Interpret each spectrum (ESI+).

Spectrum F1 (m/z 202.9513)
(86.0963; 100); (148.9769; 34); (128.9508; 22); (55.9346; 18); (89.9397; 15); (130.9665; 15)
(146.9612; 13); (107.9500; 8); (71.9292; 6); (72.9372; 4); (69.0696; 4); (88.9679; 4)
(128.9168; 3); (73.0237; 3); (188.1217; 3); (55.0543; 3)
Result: Likely inorganic or metal-containing ion. (p = 0.80). Eluted at 1.3 min.

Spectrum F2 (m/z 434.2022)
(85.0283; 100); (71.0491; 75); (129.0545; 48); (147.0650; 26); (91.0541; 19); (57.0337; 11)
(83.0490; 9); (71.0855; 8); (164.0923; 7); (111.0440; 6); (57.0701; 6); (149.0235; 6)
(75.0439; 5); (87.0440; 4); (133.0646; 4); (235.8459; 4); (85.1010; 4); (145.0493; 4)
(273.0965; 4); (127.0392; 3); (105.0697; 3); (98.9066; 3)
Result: Tentatively CC1OC(OC2C(OCc3ccccc3)OC(CO)C(O)C2O)C(O)C(O)C1O or a related isomer (C19H28O10, [M+NH4]+). (p = 0.52). Eluted at 3.9 min.
Assigned peaks: 164.0923 C6H14NO4+; 149.0235 C8H5O3+; 147.0650 C6H11O4+; 129.0545 C6H9O3+; 111.0440 C6H7O2+; 91.0541 C7H7+; 85.0283 C4H5O2+; 83.0490 C5H7O+; 75.0439 C3H7O2+; 71.0855 C5H11+; 71.0491 C4H7O+; 57.0701 C4H9+; 57.0337 C3H5O+
Chance of each structure for C19H28O10 [M+NH4]+: 15% hydrangeifolin I, CC1OC(OCC2OC(OCc3ccccc3)C(O)C(O)C2O)C(O)C(O)C1O; 12% CC1OC(OC2C(OCc3ccccc3)OC(CO)C(O)C2O)C(O)C(O)C1O; 73% none of these

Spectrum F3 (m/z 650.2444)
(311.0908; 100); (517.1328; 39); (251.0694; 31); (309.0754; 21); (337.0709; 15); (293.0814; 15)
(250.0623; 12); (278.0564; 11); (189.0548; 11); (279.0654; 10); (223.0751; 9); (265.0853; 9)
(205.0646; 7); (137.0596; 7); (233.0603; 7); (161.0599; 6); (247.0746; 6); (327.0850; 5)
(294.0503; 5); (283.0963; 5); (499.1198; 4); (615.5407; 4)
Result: Tentative composition C31H40NO14+. (p = 0.71). Eluted at 4.3 min.
Assigned peaks: 517.1328 C25H25O12+ (loss of C6H15NO2); 337.0709 C19H13O6+; 327.0850 C18H15O6+; 311.0908 C18H15O5+; 309.0754 C18H13O5+; 293.0814 C18H13O4+; 283.0963 C17H15O4+; 279.0654 C17H11O4+; 278.0564 C17H10O4+•; 265.0853 C17H13O3+; 251.0694 C16H11O3+; 250.0623 C16H10O3+•; 247.0746 C17H11O2+; 233.0603 C16H9O2+; 223.0751 C15H11O2+; 205.0646 C15H9O+; 189.0548 C11H9O3+; 161.0599 C10H9O2+; 137.0596 C8H9O2+

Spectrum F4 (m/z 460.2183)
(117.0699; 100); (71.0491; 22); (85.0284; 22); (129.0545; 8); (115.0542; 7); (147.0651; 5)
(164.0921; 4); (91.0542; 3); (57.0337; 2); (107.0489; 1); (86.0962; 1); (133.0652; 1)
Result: Tentatively CC1OC(OCC2OC(OCC=Cc3ccccc3)C(O)C(O)C2O)C(O)C(O)C1O or a related isomer (C21H30O10, [M+NH4]+). (p = 0.52). Eluted at 4.5 min.
Assigned peaks: 147.0651 C6H11O4+; 129.0545 C6H9O3+; 117.0699 C9H9+; 115.0542 C9H7+; 85.0284 C4H5O2+; 71.0491 C4H7O+
Chance of each structure for C21H30O10 [M+NH4]+: 33% CC1OC(OCC2OC(OCC=Cc3ccccc3)C(O)C(O)C2O)C(O)C(O)C1O; 67% none of these

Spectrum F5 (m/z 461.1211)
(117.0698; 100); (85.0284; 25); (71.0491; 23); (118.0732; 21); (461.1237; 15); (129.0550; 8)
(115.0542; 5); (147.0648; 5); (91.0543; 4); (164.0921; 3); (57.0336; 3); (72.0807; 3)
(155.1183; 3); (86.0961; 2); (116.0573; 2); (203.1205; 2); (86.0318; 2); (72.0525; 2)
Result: By mass alone: 129.0550 C6H9O3+, 117.0698 C9H9+, 115.0542 C9H7+, 85.0284 C4H5O2+, 71.0491 C4H7O+. Formula candidates: C18H25N2O10S+, score 0.19. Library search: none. Eluted at 4.5 min.

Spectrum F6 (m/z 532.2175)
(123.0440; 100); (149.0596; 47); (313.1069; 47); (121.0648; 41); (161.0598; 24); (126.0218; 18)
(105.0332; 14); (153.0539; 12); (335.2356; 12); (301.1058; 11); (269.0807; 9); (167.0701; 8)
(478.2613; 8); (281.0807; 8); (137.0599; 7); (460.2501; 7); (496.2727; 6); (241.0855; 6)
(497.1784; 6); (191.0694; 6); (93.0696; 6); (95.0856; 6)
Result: Formula candidates: C27H34NO10+, score 0.70. If right, neutral C27H30O10, [M+NH4]+. Under C27H34NO10+: fragment formulas: 497.1784 C27H29O9+, 335.2356 C24H31O+, 313.1069 C18H17O5+, 301.1058 C17H17O5+, 281.0807 C17H13O4+, 269.0807 C16H13O4+, 241.0855 C15H13O3+, 191.0694 C11H11O3+, 167.0701 C9H11O3+, 161.0598 C10H9O2+, 153.0539 C8H9O3+, 149.0596 C9H9O2+, 137.0599 C8H9O2+, 123.0440 C7H7O2+, 121.0648 C8H9O+, 105.0332 C7H5O+, 95.0856 C7H11+, 93.0696 C7H9+. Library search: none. Eluted at 4.7 min.

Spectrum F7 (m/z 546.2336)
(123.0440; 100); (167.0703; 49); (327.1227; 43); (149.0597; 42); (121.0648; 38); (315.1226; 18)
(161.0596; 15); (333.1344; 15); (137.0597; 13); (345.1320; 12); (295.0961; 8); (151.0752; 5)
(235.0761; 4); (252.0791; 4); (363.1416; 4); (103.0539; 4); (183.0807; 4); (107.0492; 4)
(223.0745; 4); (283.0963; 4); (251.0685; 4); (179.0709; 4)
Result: Tentative composition C28H36NO10+. (p = 0.55). Eluted at 4.8 min.
Assigned peaks: 345.1320 C19H21O6+; 333.1344 C18H21O6+; 327.1227 C19H19O5+; 315.1226 C18H19O5+; 295.0961 C18H15O4+; 235.0761 C16H11O2+; 167.0703 C9H11O3+; 161.0596 C10H9O2+; 151.0752 C9H11O2+; 149.0597 C9H9O2+; 137.0597 C8H9O2+; 123.0440 C7H7O2+; 121.0648 C8H9O+; 103.0539 C8H7+

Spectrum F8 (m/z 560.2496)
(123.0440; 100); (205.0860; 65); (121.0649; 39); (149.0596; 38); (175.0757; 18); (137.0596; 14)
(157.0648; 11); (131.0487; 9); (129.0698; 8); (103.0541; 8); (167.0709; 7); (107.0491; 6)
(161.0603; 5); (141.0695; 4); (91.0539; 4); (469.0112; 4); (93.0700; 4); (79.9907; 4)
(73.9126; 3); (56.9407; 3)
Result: Formula candidates: C29H38NO10+, score 0.69. Under C29H38NO10+: fragments: 205.0860 C12H13O3+, 175.0757 C11H11O2+, 167.0709 C9H11O3+, 161.0603 C10H9O2+, 157.0648 C11H9O+, 149.0596 C9H9O2+, 141.0695 C11H9+, 137.0596 C8H9O2+, 131.0487 C9H7O+, 129.0698 C10H9+, 123.0440 C7H7O2+, 121.0649 C8H9O+, 107.0491 C7H7O+, 103.0541 C8H7+, 91.0539 C7H7+. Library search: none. Eluted at 4.8 min.

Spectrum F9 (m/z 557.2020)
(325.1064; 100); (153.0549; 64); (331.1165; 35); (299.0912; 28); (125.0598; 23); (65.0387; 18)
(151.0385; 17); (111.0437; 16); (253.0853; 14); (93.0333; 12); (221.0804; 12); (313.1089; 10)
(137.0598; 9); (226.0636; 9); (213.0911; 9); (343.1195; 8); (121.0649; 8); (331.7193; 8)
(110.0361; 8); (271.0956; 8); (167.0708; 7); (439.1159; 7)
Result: By mass alone: 167.0708 C9H11O3+, 153.0549 C8H9O3+, 125.0598 C7H9O2+, 121.0649 C8H9O+, 65.0387 C5H5+. No confident formula. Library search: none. Eluted at 4.9 min.

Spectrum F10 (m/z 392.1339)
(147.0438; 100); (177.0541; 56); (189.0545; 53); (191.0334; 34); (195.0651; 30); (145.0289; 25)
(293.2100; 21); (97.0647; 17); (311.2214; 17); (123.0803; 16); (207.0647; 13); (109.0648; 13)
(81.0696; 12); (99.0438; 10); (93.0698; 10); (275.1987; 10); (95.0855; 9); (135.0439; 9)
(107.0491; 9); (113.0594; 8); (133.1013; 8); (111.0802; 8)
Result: Ion C19H22NO8+, likely [M+NH4]+ of C19H18O8; structure open. (p = 0.86). Eluted at 4.9 min.
Assigned peaks: 207.0647 C11H11O4+ (loss of C8H11NO4); 195.0651 C10H11O4+ (loss of C9H11NO4); 191.0334 C10H7O4+; 189.0545 C11H9O3+; 177.0541 C10H9O3+; 147.0438 C9H7O2+; 145.0289 C9H5O2+; 135.0439 C8H7O2+; 133.1013 C10H13+; 123.0803 C8H11O+; 113.0594 C6H9O2+; 111.0802 C7H11O+; 109.0648 C7H9O+; 107.0491 C7H7O+; 99.0438 C5H7O2+; 97.0647 C6H9O+; 95.0855 C7H11+; 93.0698 C7H9+; 81.0696 C6H9+

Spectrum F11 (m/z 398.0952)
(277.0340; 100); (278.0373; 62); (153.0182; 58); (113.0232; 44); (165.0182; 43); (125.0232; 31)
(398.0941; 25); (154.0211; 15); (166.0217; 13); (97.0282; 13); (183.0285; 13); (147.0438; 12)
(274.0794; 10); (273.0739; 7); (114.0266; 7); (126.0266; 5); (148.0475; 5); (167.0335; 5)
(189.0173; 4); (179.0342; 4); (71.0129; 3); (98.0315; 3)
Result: Ion C21H17O8+, likely [M+H]+ of C21H16O8; structure open. The selected precursor is its M+1 isotope peak. (p = 0.85). Eluted at 5.0 min.

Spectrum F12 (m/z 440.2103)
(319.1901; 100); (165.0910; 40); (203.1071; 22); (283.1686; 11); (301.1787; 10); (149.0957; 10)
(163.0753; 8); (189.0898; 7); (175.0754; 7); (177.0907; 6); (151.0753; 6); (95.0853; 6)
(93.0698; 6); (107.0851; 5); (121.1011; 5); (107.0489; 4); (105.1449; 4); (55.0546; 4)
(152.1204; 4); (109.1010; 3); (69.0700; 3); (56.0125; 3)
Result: Formula candidates: C22H34NO6S+, score 0.59. Under C22H34NO6S+: fragments: 319.1901 C19H27O4+, 301.1787 C19H25O3+, 283.1686 C19H23O2+, 203.1071 C13H15O2+, 177.0907 C11H13O2+, 175.0754 C11H11O2+, 165.0910 C10H13O2+, 163.0753 C10H11O2+, 151.0753 C9H11O2+, 149.0957 C10H13O+, 121.1011 C9H13+, 107.0851 C8H11+, 107.0489 C7H7O+, 95.0853 C7H11+, 93.0698 C7H9+. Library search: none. Eluted at 5.3 min.

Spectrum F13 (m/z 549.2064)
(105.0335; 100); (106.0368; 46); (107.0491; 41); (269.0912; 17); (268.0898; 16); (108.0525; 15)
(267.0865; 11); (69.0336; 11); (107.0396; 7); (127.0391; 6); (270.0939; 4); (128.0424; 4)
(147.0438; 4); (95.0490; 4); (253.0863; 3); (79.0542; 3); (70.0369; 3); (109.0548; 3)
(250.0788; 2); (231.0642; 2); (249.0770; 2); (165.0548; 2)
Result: By mass alone: 127.0391 C6H7O3+, 107.0491 C7H7O+, 69.0336 C4H5O+. No confident formula. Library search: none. Eluted at 5.5 min.

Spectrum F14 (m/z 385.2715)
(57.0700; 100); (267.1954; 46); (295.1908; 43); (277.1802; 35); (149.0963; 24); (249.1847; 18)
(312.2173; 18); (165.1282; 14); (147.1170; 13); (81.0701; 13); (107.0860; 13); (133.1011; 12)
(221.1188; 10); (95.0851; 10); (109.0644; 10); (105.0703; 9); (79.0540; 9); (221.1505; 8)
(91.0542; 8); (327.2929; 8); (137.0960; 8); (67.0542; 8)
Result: By mass alone: 149.0963 C10H13O+, 147.1170 C11H15+, 137.0960 C9H13O+, 133.1011 C10H13+, 107.0860 C8H11+, 105.0703 C8H9+, 95.0851 C7H11+, 91.0542 C7H7+, 81.0701 C6H9+, 79.0540 C6H7+, 67.0542 C5H7+, 57.0700 C4H9+. No confident formula. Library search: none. Eluted at 6.1 min.

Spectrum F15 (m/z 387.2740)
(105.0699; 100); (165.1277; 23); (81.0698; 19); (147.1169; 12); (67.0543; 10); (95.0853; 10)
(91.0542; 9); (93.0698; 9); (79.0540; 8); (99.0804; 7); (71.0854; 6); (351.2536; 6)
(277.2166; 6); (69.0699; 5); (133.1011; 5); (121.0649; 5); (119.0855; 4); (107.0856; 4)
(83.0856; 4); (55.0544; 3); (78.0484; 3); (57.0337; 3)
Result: Ion C21H39O6+, likely [M+H]+ of C21H38O6; structure open. (p = 0.75). Eluted at 6.4 min.
Assigned peaks: 351.2536 C21H35O4+ (loss of 2 H2O); 277.2166 C18H29O2+ (loss of C3H10O4); 165.1277 C11H17O+; 147.1169 C11H15+; 133.1011 C10H13+; 121.0649 C8H9O+; 119.0855 C9H11+; 107.0856 C8H11+; 105.0699 C8H9+; 99.0804 C6H11O+; 95.0853 C7H11+; 93.0698 C7H9+; 91.0542 C7H7+; 83.0856 C6H11+; 81.0698 C6H9+; 79.0540 C6H7+; 71.0854 C5H11+; 69.0699 C5H9+; 67.0543 C5H7+

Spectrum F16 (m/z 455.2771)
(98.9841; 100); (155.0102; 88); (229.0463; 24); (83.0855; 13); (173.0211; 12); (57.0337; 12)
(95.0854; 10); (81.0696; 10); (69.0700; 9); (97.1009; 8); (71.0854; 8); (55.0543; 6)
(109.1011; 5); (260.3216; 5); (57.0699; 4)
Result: A weak lead: LPG O-15:1, C21H43O8P, [M+H]+. (p = 0.50). Eluted at 6.6 min.
Assigned peaks: 229.0463 C6H14O7P+; 173.0211 C3H10O6P+; 155.0102 C3H8O5P+; 109.1011 C8H13+; 98.9841 H4O4P+; 97.1009 C7H13+; 95.0854 C7H11+; 83.0855 C6H11+; 81.0696 C6H9+; 71.0854 C5H11+; 69.0700 C5H9+; 57.0699 C4H9+; 57.0337 C3H5O+; 55.0543 C4H7+

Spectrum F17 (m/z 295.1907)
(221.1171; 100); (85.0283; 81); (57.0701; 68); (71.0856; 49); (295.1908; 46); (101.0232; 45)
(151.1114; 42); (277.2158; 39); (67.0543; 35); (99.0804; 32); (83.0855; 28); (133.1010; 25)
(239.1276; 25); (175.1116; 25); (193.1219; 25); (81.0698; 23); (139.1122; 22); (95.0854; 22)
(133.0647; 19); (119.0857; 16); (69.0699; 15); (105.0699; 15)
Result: Ion C17H27O4+, likely [M+H]+ of C17H26O4; structure open. (p = 0.81). Eluted at 6.7 min.
Assigned peaks: 295.1908 precursor; 239.1276 C13H19O4+ (loss of C4H8); 221.1171 C13H17O3+ (loss of C4H10O); 193.1219 C12H17O2+ (loss of C5H10O2); 175.1116 C12H15O+ (loss of C5H12O3); 151.1114 C10H15O+ (loss of C7H12O3); 139.1122 C9H15O+ (loss of C8H12O3); 133.1010 C10H13+ (loss of C7H14O4); 133.0647 C9H9O+ (loss of C8H18O3); 119.0857 C9H11+ (loss of C8H16O4); 105.0699 C8H9+ (loss of C9H18O4); 101.0232 C4H5O3+ (loss of C13H22O); 99.0804 C6H11O+ (loss of C11H16O3); 95.0854 C7H11+; 85.0283 C4H5O2+; 83.0855 C6H11+; 81.0698 C6H9+; 71.0856 C5H11+; 69.0699 C5H9+; 67.0543 C5H7+; 57.0701 C4H9+

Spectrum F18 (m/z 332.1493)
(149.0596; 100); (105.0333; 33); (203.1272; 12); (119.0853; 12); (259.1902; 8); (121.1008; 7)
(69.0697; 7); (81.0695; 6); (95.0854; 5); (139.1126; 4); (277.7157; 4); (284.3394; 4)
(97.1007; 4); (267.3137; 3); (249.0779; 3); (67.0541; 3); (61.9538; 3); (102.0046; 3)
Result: Likely Diethylene glycol dibenzoate, O=C(OCCOCCOC(=O)c1ccccc1)c1ccccc1 (C18H18O5, [M+NH4]+). Class: Benzene and substituted derivatives. (p = 0.85). Eluted at 7.0 min.
Assigned peaks: 149.0596 C9H9O2+ (loss of C9H13NO3); 139.1126 C9H15O+ (loss of C9H7NO4); 121.1008 C9H13+; 119.0853 C9H11+; 105.0333 C7H5O+ benzoyl; 95.0854 C7H11+; 81.0695 C6H9+; 69.0697 C5H9+
Chance of each structure for C18H18O5 [M+NH4]+: 85% Diethylene glycol dibenzoate, O=C(OCCOCCOC(=O)c1ccccc1)c1ccccc1; 4% 1-(1-benzoyloxyethoxy)ethyl benzoate, CC(OC(=O)c1ccccc1)OC(C)OC(=O)c1ccccc1; 11% none of these

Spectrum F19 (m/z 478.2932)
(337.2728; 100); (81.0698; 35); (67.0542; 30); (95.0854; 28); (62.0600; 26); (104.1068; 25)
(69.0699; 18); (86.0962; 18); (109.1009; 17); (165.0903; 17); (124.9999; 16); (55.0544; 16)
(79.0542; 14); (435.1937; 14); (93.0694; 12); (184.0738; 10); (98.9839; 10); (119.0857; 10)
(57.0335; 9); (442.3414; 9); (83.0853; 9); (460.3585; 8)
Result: Tentative composition C23H45NO7P+. Class: Glycerophospholipids. (p = 0.75). Eluted at 7.4 min.
Assigned peaks: 337.2728 C21H37O3+ (loss of C2H8NO4P); 184.0738 C5H15NO4P+; 165.0903 C10H13O2+; 124.9999 C2H6O4P+; 119.0857 C9H11+; 109.1009 C8H13+; 104.1068 C5H14NO+; 98.9839 H4O4P+; 95.0854 C7H11+; 93.0694 C7H9+; 86.0962 C5H12N+; 83.0853 C6H11+; 81.0698 C6H9+; 79.0542 C6H7+; 69.0699 C5H9+; 67.0542 C5H7+; 62.0600 C2H8NO+; 57.0335 C3H5O+; 55.0544 C4H7+

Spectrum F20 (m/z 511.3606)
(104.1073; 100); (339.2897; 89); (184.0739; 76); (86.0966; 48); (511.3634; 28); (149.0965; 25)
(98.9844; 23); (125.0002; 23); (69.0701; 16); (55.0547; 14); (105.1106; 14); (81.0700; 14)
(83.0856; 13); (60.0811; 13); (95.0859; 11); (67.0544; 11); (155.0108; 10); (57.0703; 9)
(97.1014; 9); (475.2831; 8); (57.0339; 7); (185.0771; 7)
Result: By mass alone: 149.0965 C10H13O+, 104.1073 C5H14NO+, 97.1014 C7H13+, 95.0859 C7H11+, 86.0966 C5H12N+, 83.0856 C6H11+, 81.0700 C6H9+, 69.0701 C5H9+, 67.0544 C5H7+, 60.0811 C3H10N+, 57.0703 C4H9+, 57.0339 C3H5O+, 55.0547 C4H7+. Often a marker: 104.1073 (choline); isomers are possible. No confident formula. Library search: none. Eluted at 8.0 min.

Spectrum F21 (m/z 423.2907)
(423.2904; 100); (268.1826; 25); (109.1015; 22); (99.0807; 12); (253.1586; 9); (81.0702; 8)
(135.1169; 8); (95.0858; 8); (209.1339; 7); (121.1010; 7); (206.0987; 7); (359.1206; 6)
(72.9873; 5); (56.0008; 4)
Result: Tentative composition C28H39O3+. A better scan would help confirm this. (p = 0.87). Eluted at 8.1 min.
Assigned peaks: 423.2904 precursor; 268.1826 C19H24O+•; 253.1586 C18H21O+ (loss of C10H18O2); 135.1169 C10H15+; 121.1010 C9H13+; 109.1015 C8H13+; 99.0807 C6H11O+; 95.0858 C7H11+; 81.0702 C6H9+

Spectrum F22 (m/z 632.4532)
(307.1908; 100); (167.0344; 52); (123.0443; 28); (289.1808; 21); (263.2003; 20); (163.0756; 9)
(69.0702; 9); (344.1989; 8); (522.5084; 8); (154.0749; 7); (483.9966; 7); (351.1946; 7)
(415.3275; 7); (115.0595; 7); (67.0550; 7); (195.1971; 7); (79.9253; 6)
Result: By mass alone: 123.0443 C7H7O2+, 69.0702 C5H9+. No confident formula. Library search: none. Eluted at 8.2 min.

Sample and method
Species: Mus musculus
Acquired on: Q Exactive
Project: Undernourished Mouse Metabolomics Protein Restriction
